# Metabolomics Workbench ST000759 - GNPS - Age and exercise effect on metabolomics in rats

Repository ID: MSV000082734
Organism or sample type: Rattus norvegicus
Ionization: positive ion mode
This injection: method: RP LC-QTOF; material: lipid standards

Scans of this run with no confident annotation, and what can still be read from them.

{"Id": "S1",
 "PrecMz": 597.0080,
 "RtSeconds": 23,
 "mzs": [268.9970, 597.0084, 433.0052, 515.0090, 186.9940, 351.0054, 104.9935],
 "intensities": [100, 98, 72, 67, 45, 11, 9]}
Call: Probably not a sample metabolite as such: salt cluster ion, C14H21O14Na8+. Estimated probability 0.87.

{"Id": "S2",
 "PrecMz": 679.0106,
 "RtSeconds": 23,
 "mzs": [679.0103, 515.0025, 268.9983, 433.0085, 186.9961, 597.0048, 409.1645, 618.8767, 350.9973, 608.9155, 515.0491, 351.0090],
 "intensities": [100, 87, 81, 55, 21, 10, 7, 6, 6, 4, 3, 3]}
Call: Probably not a sample metabolite as such: salt cluster ion, C16H24O16Na9+. Estimated probability 0.87.

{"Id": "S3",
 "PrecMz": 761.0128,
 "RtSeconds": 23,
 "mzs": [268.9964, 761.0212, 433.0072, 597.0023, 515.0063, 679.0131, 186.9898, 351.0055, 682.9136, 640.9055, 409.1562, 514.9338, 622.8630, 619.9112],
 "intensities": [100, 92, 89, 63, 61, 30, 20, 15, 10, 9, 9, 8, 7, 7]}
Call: Probably not a sample metabolite as such: salt cluster ion, C18H27O18Na10+. Estimated probability 0.86.

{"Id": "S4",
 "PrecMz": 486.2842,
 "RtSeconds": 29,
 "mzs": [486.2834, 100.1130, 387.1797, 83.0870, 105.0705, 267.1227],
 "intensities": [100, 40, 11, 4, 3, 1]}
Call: Low-mass fragments fit 100.1130 C6H14N+, 83.0870 C6H11+. Formula candidates: C28H40NO6+ (88% of fragment height); C21H45NO9P+ (88% of fragment height); C25H44NO6S+ (88% of fragment height). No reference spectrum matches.

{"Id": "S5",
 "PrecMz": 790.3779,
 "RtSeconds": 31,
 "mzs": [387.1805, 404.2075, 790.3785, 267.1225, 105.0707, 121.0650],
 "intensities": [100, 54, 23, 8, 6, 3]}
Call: Best ion formula, uncertain: C44H56NO12+. Another ion of the same compound would help confirm this. Estimated probability 0.66.
Annotated peaks: m/z 105.0707 C8H9+ | m/z 267.1225 C14H19O5+ | m/z 387.1805 C22H27O6+ | m/z 404.2075 C22H30NO6+ | m/z 790.3785 precursor

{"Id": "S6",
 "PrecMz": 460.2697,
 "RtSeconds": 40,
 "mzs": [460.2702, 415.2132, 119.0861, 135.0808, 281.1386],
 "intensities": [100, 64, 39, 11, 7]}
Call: Best ion formula, uncertain: C26H38NO6+. Estimated probability 0.59.
Annotated peaks: m/z 119.0861 C9H11+ | m/z 135.0808 C9H11O+ | m/z 281.1386 C15H21O5+ | m/z 415.2132 C24H31O6+ | m/z 460.2702 precursor

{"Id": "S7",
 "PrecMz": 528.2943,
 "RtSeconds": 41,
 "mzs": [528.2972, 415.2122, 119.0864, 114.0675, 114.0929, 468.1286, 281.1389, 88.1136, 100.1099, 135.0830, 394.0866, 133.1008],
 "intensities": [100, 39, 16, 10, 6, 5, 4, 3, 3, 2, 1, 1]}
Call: Low-mass fragments fit 88.1136 C5H14N+. Formula candidates: C27H46NO7S+ (78% of fragment height). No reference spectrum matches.

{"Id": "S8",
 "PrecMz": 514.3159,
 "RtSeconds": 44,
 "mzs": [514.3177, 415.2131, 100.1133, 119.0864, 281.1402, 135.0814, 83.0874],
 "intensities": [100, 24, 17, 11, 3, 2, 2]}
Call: Low-mass fragments fit 100.1133 C6H14N+, 83.0874 C6H11+. Formula candidates: C30H44NO6+ (96% of fragment height). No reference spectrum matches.

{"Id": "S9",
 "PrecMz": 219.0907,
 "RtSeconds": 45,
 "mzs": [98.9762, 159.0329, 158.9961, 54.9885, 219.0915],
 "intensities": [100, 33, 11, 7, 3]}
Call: Reads as metal adduct ion. Estimated probability 0.71.

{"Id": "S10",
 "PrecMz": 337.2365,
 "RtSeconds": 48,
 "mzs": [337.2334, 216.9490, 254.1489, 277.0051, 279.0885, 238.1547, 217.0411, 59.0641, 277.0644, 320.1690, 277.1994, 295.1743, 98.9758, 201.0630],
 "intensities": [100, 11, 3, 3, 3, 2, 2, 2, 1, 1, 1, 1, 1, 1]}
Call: Best ion formula, uncertain: C18H34NaO4+. Another ion of the same compound would help confirm this.

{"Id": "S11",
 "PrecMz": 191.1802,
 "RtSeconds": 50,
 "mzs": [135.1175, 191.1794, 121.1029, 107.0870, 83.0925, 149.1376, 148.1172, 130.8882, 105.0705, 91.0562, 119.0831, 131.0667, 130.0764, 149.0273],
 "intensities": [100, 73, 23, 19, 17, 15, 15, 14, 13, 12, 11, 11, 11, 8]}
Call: The ion is C14H23+. A better scan would help confirm this. Estimated probability 0.98.
Annotated peaks: m/z 91.0562 C7H7+ | m/z 105.0705 C8H9+ | m/z 107.0870 C8H11+ | m/z 121.1029 C9H13+ | m/z 135.1175 C10H15+ | m/z 191.1794 precursor

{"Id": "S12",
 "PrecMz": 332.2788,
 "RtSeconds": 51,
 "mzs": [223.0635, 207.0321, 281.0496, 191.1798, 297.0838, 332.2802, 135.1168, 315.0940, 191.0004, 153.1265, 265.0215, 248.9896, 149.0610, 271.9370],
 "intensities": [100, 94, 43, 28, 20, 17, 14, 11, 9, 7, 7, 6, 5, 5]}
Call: Reads as siloxane background ion. Estimated probability 0.95.

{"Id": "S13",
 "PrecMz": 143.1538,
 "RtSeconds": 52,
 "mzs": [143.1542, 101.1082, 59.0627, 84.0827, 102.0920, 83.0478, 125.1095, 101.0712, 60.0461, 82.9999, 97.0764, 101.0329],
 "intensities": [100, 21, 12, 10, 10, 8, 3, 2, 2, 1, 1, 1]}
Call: Likely formula C8H18N2 ([M+H]+, ion C8H19N2+).

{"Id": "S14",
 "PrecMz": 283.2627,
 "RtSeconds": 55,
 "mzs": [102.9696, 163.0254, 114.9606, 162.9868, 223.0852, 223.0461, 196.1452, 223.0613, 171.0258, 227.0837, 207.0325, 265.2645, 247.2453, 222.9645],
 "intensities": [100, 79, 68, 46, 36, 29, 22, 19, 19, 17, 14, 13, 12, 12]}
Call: Best ion formula, uncertain: C18H35O2+. Some main peaks are unassigned, so the spectrum may be mixed.

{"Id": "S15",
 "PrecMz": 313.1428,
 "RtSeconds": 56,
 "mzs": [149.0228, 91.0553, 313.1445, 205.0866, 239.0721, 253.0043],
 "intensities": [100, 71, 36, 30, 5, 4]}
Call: [M+H]+ of C19H20O4; probably Benzyl butyl phthalate, CCCCOC(=O)c1ccccc1C(=O)OCc1ccccc1 or a near isomer. Likely class: Benzene and substituted derivatives. Estimated probability 0.81.
Chance of each structure for C19H20O4 [M+H]+: Benzyl butyl phthalate, CCCCOC(=O)c1ccccc1C(=O)OCc1ccccc1, p=0.45 | not listed, p=0.55
Annotated peaks: m/z 91.0553 C7H7+ | m/z 149.0228 C8H5O3+ | m/z 205.0866 C12H13O3+ | m/z 239.0721 C15H11O3+ | m/z 313.1445 precursor

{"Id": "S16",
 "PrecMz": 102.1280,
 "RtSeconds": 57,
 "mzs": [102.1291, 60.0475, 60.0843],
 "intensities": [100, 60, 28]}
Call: Best ion formula, uncertain: C6H16N+.

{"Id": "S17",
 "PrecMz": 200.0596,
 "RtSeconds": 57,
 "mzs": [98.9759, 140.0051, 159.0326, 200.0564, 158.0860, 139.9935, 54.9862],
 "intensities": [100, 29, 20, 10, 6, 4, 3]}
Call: Probably not a sample metabolite as such: calcium adduct ion, CaC7H14NO3+. Estimated probability 0.58.

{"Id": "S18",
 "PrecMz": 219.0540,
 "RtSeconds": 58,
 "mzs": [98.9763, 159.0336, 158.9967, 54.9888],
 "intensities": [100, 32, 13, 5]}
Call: Reads as metal adduct ion. Estimated probability 0.60.

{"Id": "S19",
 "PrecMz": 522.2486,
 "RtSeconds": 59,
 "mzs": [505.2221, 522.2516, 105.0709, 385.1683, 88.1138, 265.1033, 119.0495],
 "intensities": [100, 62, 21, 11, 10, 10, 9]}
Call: Mass differences fit NH3 to 505.2221. Low-mass fragments fit 88.1138 C5H14N+. Formula candidates: C25H41NNaO7S+ (91% of fragment height). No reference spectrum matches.

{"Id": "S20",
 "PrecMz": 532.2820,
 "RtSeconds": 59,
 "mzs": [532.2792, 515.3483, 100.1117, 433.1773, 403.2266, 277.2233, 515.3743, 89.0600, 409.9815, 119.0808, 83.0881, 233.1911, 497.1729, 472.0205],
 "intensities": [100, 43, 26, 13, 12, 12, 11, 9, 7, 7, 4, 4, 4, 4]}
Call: Low-mass fragments fit 100.1117 C6H14N+, 89.0600 C4H9O2+. No formula scored well. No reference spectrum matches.

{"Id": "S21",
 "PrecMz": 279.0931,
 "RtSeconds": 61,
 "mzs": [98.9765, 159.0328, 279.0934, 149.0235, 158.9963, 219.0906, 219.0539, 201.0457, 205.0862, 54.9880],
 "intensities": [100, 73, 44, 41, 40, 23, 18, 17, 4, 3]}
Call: Reads as metal adduct ion. Estimated probability 0.62.

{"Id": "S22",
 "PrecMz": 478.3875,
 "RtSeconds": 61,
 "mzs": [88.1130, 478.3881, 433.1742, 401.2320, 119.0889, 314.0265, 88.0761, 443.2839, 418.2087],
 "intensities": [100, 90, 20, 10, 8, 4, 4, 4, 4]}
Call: Best ion formula, uncertain: C29H52NO4+. A better scan would help confirm this. Estimated probability 0.74.
Annotated peaks: m/z 88.0761 C4H10NO+ | m/z 88.1130 C5H14N+ | m/z 478.3881 precursor

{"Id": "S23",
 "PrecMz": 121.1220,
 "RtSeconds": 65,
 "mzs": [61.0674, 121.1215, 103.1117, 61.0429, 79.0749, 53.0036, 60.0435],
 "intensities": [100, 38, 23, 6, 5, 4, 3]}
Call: Best ion formula, uncertain: C6H17O2+. Some main peaks are unassigned, so the spectrum may be mixed.

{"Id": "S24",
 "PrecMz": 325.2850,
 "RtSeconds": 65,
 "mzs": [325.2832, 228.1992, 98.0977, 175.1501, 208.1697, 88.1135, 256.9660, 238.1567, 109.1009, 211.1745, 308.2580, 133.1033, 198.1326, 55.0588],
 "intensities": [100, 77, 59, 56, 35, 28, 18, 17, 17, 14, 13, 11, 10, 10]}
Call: Best ion formula, uncertain: C19H37N2O2+. A better scan would help confirm this. Estimated probability 0.89.
Annotated peaks: m/z 88.1135 C5H14N+ | m/z 98.0977 C6H12N+ | m/z 109.1009 C8H13+ | m/z 175.1501 C13H19+ | m/z 208.1697 C13H22NO+ | m/z 308.2580 C19H34NO2+ | m/z 325.2832 precursor

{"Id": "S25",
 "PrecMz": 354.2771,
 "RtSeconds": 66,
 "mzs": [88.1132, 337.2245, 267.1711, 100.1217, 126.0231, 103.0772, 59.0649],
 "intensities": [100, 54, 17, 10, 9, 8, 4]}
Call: Low-mass fragments fit 103.0772 C5H11O2+, 88.1132 C5H14N+. No formula scored well. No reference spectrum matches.

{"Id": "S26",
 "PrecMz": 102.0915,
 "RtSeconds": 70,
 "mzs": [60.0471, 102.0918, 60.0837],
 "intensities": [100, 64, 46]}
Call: Best ion formula, uncertain: C5H12NO+.

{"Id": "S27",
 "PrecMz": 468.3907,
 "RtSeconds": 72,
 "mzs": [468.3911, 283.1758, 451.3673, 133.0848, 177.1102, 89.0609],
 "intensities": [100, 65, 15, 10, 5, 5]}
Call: [M+NH4]+ of C24H50O7; a weak lead is Hexaethylene glycol monododecyl ether, CCCCCCCCCCCCOCCOCCOCCOCCOCCOCCO or something close to it. Estimated probability 0.51.
Chance of each structure for C24H50O7 [M+NH4]+: Hexaethylene glycol monododecyl ether, CCCCCCCCCCCCOCCOCCOCCOCCOCCOCCO, p=0.27 | CCCCCCCCCCC(C)OCCOCCOCCOCCOCCOCCO (in silico), p=0.04 | CCCCCCCC(CCCC)OCCOCCOCCOCCOCCOCCO, p=0.03 | not listed, p=0.66
Annotated peaks: m/z 283.1758 C12H27O7+ | m/z 451.3673 C24H51O7+ | m/z 468.3911 precursor

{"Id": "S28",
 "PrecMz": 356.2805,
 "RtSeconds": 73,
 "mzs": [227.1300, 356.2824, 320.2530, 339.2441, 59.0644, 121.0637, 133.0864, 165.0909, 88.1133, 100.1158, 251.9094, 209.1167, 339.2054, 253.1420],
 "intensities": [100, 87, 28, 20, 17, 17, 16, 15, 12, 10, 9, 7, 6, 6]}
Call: Best ion formula, uncertain: C20H38NO4+. Estimated probability 0.54.
Annotated peaks: m/z 88.1133 C5H14N+ | m/z 121.0637 C8H9O+ | m/z 165.0909 C10H13O2+ | m/z 227.1300 C12H19O4+ | m/z 356.2824 precursor

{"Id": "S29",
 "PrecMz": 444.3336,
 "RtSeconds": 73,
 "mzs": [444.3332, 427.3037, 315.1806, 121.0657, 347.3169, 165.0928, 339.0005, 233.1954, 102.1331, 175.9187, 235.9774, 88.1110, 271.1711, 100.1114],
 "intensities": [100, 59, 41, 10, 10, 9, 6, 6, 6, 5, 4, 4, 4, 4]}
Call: [M+NH4]+ of C24H42O6, probably CC(C)(C)CC(C)(C)c1ccc(OCCOCCOCCOCCOCCO)cc1. Estimated probability 0.70.
Chance of each structure for C24H42O6 [M+NH4]+: CC(C)(C)CC(C)(C)c1ccc(OCCOCCOCCOCCOCCO)cc1, p=0.70 | not listed, p=0.30
Annotated peaks: m/z 121.0657 C8H9O+ | m/z 165.0928 C10H13O2+ | m/z 315.1806 C16H27O6+ (*c1ccc(OCCOCCOCCOCCOCCO)cc1) | m/z 347.3169 C20H43O4+ | m/z 427.3037 C24H43O6+ | m/z 444.3332 precursor
